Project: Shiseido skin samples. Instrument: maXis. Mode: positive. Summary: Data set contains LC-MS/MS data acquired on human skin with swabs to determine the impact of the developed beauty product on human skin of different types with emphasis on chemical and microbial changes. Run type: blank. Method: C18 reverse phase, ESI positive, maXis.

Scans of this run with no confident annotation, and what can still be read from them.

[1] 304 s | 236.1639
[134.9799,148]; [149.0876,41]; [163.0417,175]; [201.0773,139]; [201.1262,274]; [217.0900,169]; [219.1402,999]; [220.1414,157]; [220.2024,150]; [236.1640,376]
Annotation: Best ion formula, uncertain: C14H22NO2+. Confidence 0.65.
Ranked candidates for C14H18O2 [M+NH4]+: Pterosin B, Cc1cc2c(c(C)c1CCO)C(=O)C(C)C2 16% | none of these 84%
Peak formulas, by exact mass: 201.1262 C14H17O+ loss of H2O + NH3 | 219.1402 C14H19O2+ loss of NH3 | 236.1640 C14H22NO2+ precursor

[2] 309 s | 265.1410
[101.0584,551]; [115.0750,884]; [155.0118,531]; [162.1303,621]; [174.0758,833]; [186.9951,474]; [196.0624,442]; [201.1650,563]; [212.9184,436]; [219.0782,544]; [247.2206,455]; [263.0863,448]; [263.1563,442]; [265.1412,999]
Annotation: Precursor loses C3H9NO2 to 174.0758.

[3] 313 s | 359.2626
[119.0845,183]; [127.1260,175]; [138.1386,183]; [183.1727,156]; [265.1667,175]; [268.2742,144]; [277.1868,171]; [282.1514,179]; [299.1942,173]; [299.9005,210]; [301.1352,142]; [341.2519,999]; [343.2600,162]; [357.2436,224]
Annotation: Best ion formula, uncertain: C23H35O3+. This scan alone may not settle the call.
